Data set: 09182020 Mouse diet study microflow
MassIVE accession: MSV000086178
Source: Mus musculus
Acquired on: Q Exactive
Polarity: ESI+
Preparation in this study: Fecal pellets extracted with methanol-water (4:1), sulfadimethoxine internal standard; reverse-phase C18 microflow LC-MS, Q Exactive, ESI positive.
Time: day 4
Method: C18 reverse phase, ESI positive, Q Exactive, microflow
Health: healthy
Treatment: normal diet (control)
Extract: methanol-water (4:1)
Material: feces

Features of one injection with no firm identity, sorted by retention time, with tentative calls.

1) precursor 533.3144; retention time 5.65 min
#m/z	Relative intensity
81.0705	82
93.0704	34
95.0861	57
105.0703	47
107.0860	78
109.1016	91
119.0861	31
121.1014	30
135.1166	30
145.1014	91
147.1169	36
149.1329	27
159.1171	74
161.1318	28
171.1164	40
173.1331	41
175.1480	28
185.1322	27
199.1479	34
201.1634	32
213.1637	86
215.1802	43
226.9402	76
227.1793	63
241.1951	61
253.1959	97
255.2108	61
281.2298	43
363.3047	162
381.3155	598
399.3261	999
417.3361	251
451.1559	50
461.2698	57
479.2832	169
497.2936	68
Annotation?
Composition C27H49O8S+; not identified further.

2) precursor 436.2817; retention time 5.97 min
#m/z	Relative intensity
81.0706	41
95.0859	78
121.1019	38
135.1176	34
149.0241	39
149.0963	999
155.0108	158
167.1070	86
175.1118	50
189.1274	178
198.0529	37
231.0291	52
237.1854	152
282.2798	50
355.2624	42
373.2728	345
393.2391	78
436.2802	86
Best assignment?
Fragments with one fitting formula: 167.1070 C10H15O2+, 149.0963 C10H13O+, 95.0859 C7H11+.

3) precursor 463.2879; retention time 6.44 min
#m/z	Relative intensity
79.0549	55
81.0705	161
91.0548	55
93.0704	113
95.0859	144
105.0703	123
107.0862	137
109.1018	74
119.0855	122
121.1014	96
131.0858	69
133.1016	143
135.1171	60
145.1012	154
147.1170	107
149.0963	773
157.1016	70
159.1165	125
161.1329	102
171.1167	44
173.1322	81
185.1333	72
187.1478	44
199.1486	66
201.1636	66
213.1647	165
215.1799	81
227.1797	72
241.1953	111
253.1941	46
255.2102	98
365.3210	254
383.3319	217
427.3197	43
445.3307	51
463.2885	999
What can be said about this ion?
Likely formula C27H46O6S ([M+H-2H2O]+, ion C27H43O4S+). Class: Steroids and steroid derivatives.
Fragment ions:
  463.2885: precursor
  383.3319: C27H43O+ (loss of SO3)
  365.3210: C27H41+ (loss of H2O4S)
  241.1953: C18H25+
  227.1797: C17H23+
  215.1799: C16H23+
  213.1647: C16H21+
  201.1636: C15H21+
  199.1486: C15H19+
  187.1478: C14H19+
  185.1333: C14H17+
  173.1322: C13H17+
  171.1167: C13H15+
  161.1329: C12H17+
  159.1165: C12H15+
  157.1016: C12H13+
  149.0963: C10H13O+
  147.1170: C11H15+
  145.1012: C11H13+
  135.1171: C10H15+
  133.1016: C10H13+
  131.0858: C10H11+
  119.0855: C9H11+
  109.1018: C8H13+
  107.0862: C8H11+
  105.0703: C8H9+
  95.0859: C7H11+
  93.0704: C7H9+
  91.0548: C7H7+
  81.0705: C6H9+
  79.0549: C6H7+

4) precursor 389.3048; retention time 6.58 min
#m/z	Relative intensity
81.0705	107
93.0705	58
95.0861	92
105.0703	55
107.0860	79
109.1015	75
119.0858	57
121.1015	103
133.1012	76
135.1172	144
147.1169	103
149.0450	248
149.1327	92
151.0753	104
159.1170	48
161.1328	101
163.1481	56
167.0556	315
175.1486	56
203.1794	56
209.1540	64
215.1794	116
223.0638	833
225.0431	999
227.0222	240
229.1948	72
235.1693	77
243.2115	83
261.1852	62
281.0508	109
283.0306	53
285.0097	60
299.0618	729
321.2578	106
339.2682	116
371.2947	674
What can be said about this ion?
Mass differences fit H2O to 371.2947. Fragments with one fitting formula: 163.1481 C12H19+, 161.1328 C12H17+, 149.1327 C11H17+, 149.0450 C5H9O5+, 147.1169 C11H15+, 135.1172 C10H15+, 133.1012 C10H13+, 119.0858 C9H11+, 109.1015 C8H13+, 107.0860 C8H11+, 105.0703 C8H9+, 95.0861 C7H11+, 93.0705 C7H9+, 81.0705 C6H9+.

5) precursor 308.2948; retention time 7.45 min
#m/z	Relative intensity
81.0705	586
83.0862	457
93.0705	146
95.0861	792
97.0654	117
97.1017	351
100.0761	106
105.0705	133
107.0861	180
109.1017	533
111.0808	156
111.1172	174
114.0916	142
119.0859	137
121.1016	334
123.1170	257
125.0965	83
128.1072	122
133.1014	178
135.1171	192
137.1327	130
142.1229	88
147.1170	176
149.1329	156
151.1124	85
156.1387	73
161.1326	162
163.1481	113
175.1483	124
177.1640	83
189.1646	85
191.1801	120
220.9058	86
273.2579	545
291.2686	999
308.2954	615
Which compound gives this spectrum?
A weak lead: FA 20:2 amide, C20H37NO, [M+H]+.
Fragment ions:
  308.2954: precursor
  291.2686: C20H35O+ (loss of NH3)
  273.2579: C20H33+ (loss of H2O + NH3)
  191.1801: C14H23+
  177.1640: C13H21+
  163.1481: C12H19+
  161.1326: C12H17+
  156.1387: C9H18NO+
  151.1124: C10H15O+
  149.1329: C11H17+
  147.1170: C11H15+
  142.1229: C8H16NO+
  137.1327: C10H17+
  135.1171: C10H15+
  133.1014: C10H13+
  128.1072: C7H14NO+
  125.0965: C8H13O+
  123.1170: C9H15+
  119.0859: C9H11+
  114.0916: C6H12NO+
  111.1172: C8H15+
  111.0808: C7H11O+
  109.1017: C8H13+
  107.0861: C8H11+
  105.0705: C8H9+
  100.0761: C5H10NO+
  97.1017: C7H13+
  97.0654: C6H9O+
  95.0861: C7H11+
  93.0705: C7H9+
  83.0862: C6H11+
  81.0705: C6H9+

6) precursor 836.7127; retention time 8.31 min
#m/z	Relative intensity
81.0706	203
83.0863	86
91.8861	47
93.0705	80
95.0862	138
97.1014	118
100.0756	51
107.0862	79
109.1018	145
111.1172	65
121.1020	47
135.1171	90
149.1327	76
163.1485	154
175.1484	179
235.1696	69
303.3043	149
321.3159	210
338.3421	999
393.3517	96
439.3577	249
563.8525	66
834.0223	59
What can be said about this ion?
Fragments with one fitting formula: 163.1485 C12H19+, 149.1327 C11H17+, 135.1171 C10H15+, 111.1172 C8H15+, 109.1018 C8H13+, 107.0862 C8H11+, 100.0756 C5H10NO+, 97.1014 C7H13+, 95.0862 C7H11+, 93.0705 C7H9+.

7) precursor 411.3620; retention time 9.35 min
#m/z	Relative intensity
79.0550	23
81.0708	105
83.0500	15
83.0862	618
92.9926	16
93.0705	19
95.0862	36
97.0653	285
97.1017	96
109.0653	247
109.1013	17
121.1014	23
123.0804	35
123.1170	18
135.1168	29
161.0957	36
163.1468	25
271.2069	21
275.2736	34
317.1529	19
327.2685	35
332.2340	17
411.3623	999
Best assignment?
Tentatively Stigmasta-4,22-dien-3-one, CCC(C=CC(C)C1CCC2C3CCC4=CC(=O)CCC4(C)C3CCC12C)C(C)C (C29H46O, [M+H]+). Class: Steroids and steroid derivatives.
Fragment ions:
  411.3623: precursor
  327.2685: C23H35O+ (loss of C6H12)
  275.2736: C20H35+
  161.0957: C11H13O+
  135.1168: C10H15+
  123.0804: C8H11O+
  109.0653: C7H9O+
  97.1017: C7H13+
  97.0653: C6H9O+
  95.0862: C7H11+
  83.0862: C6H11+
  81.0708: C6H9+
Structure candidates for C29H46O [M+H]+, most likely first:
  Stigmasta-4,22-dien-3-one, CCC(C=CC(C)C1CCC2C3CCC4=CC(=O)CCC4(C)C3CCC12C)C(C)C 0.55
  none of these 0.45

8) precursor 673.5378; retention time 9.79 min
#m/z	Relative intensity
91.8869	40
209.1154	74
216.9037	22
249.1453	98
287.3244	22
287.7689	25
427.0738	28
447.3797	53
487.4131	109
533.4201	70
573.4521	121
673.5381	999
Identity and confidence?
Tentative composition C40H74NaO6+.
